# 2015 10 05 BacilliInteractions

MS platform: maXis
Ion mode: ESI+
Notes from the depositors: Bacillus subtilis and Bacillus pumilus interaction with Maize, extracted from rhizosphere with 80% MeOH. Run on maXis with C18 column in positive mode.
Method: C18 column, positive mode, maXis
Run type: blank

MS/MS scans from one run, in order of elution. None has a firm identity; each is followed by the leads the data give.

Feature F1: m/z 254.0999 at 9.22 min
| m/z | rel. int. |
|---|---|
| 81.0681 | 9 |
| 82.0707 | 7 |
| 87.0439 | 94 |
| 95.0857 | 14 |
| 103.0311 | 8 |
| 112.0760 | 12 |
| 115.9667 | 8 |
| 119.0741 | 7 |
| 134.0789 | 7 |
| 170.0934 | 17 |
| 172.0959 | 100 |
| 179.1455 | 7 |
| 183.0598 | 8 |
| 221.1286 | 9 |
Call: Ion formula probably C10H17NNaO5+. Class: Carboxylic acids and derivatives.
Candidates for C10H17NO5 [M+Na]+, with the chance of each: 2-[acetyl(2-acetyloxyethyl)amino]ethyl acetate, CC(=O)OCCN(CCOC(C)=O)C(C)=O, p=0.38; something else, p=0.62
Peaks: 112.0760 C6H10NO+; 95.0857 C7H11+; 87.0439 C4H7O2+

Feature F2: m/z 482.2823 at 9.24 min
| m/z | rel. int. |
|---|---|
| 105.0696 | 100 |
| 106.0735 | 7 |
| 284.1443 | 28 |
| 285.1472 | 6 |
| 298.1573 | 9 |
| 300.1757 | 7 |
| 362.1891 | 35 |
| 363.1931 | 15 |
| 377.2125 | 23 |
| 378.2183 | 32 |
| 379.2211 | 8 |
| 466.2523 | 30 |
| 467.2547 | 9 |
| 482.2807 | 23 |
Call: [M+H]+ of C36H35N; a weak lead is N,4-bis(1-phenylethyl)-N-[4-(1-phenylethyl)phenyl]aniline, CC(c1ccccc1)c1ccc(N(c2ccc(C(C)c3ccccc3)cc2)C(C)c2ccccc2)cc1 or something close to it.
Candidates for C36H35N [M+H]+, with the chance of each: N,4-bis(1-phenylethyl)-N-[4-(1-phenylethyl)phenyl]aniline, CC(c1ccccc1)c1ccc(N(c2ccc(C(C)c3ccccc3)cc2)C(C)c2ccccc2)cc1, p=0.34; something else, p=0.66
Peaks: 482.2807 precursor; 466.2523 C35H32N+; 362.1891 C27H24N+; 300.1757 C22H22N+; 298.1573 C22H20N+; 284.1443 C21H18N+; 105.0696 C8H9+

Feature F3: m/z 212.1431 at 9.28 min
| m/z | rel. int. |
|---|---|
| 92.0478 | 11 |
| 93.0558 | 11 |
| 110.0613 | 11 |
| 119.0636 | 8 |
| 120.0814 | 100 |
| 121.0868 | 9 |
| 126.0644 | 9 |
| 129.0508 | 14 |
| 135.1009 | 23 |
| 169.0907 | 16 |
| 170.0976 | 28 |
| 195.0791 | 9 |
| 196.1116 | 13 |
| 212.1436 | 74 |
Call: Likely formula C15H17N ([M+H]+, ion C15H18N+).
Candidates for C15H17N [M+H]+, with the chance of each: N-phenyl-4-propan-2-ylaniline, CC(C)c1ccc(Nc2ccccc2)cc1, p=0.20; N-phenyl-3-propan-2-ylaniline, CC(C)c1cccc(Nc2ccccc2)c1, p=0.03; something else, p=0.77
Peaks: 212.1436 precursor; 196.1116 C14H14N+; 170.0976 C12H12N+; 120.0814 C8H10N+

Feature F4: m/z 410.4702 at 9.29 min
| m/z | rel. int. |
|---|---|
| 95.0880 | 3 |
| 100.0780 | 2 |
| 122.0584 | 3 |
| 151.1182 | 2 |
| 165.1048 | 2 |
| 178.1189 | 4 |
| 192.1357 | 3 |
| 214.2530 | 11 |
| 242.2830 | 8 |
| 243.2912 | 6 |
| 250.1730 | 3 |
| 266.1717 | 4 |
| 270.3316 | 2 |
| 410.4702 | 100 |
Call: Ion formula probably C28H60N+.

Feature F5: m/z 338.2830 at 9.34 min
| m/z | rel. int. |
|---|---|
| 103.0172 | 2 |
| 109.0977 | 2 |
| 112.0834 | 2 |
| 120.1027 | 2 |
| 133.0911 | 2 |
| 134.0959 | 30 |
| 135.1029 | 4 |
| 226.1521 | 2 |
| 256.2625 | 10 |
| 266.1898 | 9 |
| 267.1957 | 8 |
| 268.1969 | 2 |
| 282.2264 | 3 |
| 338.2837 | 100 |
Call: Likely formula C24H35N ([M+H]+, ion C24H36N+).
Peaks: 338.2837 precursor; 266.1898 C19H24N+; 134.0959 C9H12N+

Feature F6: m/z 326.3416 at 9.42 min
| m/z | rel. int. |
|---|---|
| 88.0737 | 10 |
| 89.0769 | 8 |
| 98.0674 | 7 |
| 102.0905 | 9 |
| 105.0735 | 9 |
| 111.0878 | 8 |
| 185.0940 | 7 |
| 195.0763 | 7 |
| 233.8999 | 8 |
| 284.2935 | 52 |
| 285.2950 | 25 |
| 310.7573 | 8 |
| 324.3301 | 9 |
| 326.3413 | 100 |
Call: The ion is C21H44NO+.

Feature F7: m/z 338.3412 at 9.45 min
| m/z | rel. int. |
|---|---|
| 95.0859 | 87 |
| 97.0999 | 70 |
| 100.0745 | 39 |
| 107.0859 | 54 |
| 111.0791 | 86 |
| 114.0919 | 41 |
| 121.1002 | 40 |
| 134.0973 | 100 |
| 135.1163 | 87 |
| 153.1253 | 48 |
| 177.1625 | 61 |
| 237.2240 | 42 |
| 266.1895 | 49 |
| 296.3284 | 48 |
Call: The ion is C22H44NO+.

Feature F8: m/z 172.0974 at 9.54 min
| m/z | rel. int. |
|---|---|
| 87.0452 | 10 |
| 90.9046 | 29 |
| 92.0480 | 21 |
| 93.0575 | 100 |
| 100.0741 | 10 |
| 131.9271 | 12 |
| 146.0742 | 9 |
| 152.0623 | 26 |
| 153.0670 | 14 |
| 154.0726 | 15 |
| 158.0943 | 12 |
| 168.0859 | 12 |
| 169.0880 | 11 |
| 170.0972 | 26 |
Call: Ion formula probably C8H14NO3+. Much of the strong signal is not assigned to this ion.

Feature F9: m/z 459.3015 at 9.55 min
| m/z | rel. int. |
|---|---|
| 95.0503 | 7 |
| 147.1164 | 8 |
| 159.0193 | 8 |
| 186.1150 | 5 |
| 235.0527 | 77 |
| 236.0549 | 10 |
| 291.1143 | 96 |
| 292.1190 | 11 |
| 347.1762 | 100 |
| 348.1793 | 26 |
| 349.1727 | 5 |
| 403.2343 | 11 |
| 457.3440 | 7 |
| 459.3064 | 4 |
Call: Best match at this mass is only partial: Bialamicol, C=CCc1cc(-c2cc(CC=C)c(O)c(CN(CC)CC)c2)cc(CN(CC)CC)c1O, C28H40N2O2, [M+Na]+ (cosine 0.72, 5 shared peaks). No confident formula. Low-mass fragments fit 95.0503 C6H7O+.

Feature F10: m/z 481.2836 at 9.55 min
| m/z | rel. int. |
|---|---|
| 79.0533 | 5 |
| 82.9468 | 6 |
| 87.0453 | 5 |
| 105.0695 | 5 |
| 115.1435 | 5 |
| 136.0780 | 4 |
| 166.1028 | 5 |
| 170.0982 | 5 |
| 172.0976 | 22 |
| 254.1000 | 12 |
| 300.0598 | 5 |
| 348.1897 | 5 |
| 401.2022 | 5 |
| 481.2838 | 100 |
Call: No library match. No confident formula. Low-mass fragments fit 87.0453 C4H7O2+.

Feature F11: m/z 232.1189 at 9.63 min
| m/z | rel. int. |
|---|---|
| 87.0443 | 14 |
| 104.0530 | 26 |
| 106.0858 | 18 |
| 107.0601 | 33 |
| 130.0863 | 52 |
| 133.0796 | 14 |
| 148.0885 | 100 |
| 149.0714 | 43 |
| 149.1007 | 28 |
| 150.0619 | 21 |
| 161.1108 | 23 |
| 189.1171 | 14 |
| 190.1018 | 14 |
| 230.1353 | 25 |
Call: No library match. No confident formula. Low-mass fragments fit 106.0858 C4H12NO2+, 87.0443 C4H7O2+.

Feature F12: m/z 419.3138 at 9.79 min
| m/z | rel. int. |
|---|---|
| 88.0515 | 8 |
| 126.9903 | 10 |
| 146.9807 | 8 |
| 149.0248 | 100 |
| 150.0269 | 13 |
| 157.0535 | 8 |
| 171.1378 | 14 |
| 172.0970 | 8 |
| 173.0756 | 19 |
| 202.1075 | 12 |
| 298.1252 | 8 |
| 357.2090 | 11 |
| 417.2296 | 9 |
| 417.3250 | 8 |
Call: Ion formula probably C26H43O4+. Class: Benzene and substituted derivatives.
Peaks: 171.1378 C10H19O2+; 149.0248 C8H5O3+

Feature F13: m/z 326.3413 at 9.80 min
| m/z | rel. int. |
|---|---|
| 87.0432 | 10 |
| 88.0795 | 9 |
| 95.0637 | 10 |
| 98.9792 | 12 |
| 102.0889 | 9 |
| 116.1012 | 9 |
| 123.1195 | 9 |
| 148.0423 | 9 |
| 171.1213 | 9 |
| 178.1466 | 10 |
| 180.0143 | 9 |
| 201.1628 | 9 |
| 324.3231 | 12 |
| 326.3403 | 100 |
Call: Ion formula probably C21H44NO+.

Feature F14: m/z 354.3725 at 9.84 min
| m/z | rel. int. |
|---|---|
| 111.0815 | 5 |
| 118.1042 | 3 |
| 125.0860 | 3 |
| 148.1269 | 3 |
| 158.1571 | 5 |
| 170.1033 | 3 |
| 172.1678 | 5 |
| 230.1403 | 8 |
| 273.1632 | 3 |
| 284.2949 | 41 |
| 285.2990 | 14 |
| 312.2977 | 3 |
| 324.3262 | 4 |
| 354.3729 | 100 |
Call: Likely formula C23H47NO ([M+H]+, ion C23H48NO+).
Candidates for C23H47NO [M+H]+, with the chance of each: amylamine-C18:0, CCCCCCCCCCCCCCCCCC(=O)NCCCCC, p=0.09; N-(3-methylbutyl)octadecanamide, CCCCCCCCCCCCCCCCCC(=O)NCCC(C)C, p=0.08; something else, p=0.83
Peaks: 354.3729 precursor; 324.3262 C21H42NO+; 284.2949 C18H38NO+; 111.0815 C7H11O+

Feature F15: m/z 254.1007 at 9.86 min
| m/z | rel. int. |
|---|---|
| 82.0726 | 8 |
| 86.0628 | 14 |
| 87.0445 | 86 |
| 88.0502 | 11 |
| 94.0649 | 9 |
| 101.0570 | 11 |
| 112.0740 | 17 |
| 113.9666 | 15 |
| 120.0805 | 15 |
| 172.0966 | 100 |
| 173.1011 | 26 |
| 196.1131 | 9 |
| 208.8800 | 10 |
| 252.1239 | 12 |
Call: Ion formula probably C12H16NO5+. This scan alone may not settle the call.
Peaks: 172.0966 C8H14NO3+; 120.0805 C8H10N+; 94.0649 C6H8N+; 87.0445 C4H7O2+

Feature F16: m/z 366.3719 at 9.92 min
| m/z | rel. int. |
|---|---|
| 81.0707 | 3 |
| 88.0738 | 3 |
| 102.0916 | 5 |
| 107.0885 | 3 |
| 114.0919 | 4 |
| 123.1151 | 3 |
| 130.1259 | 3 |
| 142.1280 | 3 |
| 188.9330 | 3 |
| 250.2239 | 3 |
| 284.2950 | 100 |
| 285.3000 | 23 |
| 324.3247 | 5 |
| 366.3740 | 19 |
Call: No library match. Ranked ion formulas (unconfirmed): C24H48NO+ 0.42.

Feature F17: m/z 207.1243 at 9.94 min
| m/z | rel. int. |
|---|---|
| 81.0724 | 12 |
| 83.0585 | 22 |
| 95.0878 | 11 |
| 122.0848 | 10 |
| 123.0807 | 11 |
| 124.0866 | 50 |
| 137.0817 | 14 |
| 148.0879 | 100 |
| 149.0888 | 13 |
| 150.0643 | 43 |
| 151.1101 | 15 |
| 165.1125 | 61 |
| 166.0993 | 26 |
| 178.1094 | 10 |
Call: Ion formula probably C10H15N4O+.
Peaks: 165.1125 C8H13N4+; 148.0879 C8H10N3+; 137.0817 C6H9N4+; 124.0866 C6H10N3+; 123.0807 C8H11O+

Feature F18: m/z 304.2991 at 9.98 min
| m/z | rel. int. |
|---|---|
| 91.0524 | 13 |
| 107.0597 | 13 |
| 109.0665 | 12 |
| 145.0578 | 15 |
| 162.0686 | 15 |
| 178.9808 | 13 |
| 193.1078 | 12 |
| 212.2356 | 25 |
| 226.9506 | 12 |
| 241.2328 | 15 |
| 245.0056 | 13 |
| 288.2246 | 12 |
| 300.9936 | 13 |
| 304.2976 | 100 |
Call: Ion formula probably C21H38N+. Much of the strong signal is not assigned to this ion.

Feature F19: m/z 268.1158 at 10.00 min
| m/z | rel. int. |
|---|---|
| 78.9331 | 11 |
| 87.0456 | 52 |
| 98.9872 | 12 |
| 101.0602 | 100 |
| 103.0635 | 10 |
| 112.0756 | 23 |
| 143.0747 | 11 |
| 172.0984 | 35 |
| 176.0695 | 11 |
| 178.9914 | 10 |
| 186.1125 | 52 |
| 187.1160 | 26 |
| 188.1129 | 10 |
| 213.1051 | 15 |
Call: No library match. No confident formula.

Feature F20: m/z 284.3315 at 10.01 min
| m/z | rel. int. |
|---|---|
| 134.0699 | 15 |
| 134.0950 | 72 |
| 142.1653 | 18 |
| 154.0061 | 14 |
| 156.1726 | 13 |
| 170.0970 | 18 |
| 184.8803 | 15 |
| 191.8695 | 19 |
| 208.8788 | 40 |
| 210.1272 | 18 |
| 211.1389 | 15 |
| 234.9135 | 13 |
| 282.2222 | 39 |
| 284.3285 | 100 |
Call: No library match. No confident formula.

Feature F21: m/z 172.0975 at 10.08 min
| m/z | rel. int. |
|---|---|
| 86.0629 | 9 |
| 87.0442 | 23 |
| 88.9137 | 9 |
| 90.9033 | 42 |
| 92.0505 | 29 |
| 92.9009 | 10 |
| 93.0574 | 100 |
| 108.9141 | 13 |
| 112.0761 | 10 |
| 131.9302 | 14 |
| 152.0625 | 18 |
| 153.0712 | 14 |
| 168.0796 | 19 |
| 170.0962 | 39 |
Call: Likely formula C8H13NO3 ([M+H]+, ion C8H14NO3+).

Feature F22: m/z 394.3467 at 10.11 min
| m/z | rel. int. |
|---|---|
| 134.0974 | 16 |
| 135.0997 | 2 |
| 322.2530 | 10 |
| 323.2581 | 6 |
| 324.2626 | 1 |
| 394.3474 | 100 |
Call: Likely DODPA, CC(C)(C)CC(C)(C)c1ccc(Nc2ccc(C(C)(C)CC(C)(C)C)cc2)cc1 (C28H43N, [M+H]+). Class: Benzene and substituted derivatives.
Candidates for C28H43N [M+H]+, with the chance of each: DODPA, CC(C)(C)CC(C)(C)c1ccc(Nc2ccc(C(C)(C)CC(C)(C)C)cc2)cc1, p=0.71; CCCCCC(C)(C)c1ccc(Nc2ccc(C(C)(C)CCCCC)cc2)cc1, p=0.12; CCC(C)(C)C(C)(C)c1ccc(Nc2ccc(C(C)(C)C(C)(C)CC)cc2)cc1, p=0.04; something else, p=0.13
Peaks: 394.3474 precursor; 322.2530 C23H32N+ (*C(C)(C)c1ccc(Nc2ccc(C(C)(C)CC(C)(C)C)cc2)cc1); 134.0974 C9H12N+

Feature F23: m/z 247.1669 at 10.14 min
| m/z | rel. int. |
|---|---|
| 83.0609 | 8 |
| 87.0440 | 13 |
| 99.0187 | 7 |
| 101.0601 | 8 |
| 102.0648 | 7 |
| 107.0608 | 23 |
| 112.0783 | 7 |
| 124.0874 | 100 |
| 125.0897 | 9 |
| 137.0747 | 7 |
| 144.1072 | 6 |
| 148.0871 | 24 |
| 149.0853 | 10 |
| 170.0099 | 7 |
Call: Ion formula probably C16H23O2+. This scan alone may not settle the call.
Peaks: 101.0601 C5H9O2+; 87.0440 C4H7O2+

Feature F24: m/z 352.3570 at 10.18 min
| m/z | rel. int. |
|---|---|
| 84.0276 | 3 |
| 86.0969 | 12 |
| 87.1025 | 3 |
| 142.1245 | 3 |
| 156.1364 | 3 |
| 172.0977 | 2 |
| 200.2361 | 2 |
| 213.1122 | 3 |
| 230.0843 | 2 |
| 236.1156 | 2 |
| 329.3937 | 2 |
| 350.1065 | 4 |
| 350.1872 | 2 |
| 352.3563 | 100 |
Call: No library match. No confident formula. Low-mass fragments fit 86.0969 C5H12N+. Often a marker: 86.0969 (leucine or isoleucine immonium); isomers are possible.

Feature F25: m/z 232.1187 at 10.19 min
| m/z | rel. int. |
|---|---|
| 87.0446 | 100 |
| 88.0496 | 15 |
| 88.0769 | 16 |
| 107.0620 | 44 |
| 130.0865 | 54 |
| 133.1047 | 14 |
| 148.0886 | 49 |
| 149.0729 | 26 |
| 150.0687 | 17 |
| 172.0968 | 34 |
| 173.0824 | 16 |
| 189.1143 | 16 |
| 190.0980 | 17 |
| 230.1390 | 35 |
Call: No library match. Ranked ion formulas (unconfirmed): C10H18NO5+ 0.17. Precursor loses HNCO to 189.1143, C2H4O2 to 172.0968. Low-mass fragments fit 88.0769 C4H10NO+, 87.0446 C4H7O2+.

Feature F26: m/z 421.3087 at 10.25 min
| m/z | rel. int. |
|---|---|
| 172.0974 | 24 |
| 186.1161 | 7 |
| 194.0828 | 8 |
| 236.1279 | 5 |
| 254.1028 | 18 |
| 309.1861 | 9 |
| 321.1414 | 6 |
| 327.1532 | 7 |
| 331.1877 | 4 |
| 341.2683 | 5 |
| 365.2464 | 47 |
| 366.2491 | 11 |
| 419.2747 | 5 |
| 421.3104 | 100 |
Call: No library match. No confident formula. Precursor loses C4H8 to 365.2464.

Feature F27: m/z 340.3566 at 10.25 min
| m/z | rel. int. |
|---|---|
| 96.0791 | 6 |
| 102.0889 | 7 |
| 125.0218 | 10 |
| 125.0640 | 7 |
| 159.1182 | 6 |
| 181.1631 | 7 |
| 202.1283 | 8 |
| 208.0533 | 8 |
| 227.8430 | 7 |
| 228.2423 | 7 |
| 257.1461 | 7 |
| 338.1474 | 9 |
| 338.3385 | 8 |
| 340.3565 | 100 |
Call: Ion formula probably C22H46NO+. This scan alone may not settle the call.

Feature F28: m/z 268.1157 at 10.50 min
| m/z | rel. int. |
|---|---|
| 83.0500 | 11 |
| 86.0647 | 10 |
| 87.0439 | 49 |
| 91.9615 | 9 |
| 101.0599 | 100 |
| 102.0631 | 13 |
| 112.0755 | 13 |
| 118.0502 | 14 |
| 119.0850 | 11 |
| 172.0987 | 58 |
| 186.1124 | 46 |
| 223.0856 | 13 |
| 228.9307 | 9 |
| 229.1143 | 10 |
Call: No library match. No confident formula. Low-mass fragments fit 118.0502 C4H8NO3+, 87.0439 C4H7O2+, 83.0500 C5H7O+.

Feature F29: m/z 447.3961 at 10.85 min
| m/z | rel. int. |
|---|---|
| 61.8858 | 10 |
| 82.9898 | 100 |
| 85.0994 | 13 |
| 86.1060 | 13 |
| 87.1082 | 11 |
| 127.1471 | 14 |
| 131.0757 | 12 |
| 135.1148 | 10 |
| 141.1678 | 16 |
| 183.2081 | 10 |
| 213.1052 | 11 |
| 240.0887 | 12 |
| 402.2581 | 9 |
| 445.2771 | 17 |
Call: Ion formula probably C26H56O3P+.
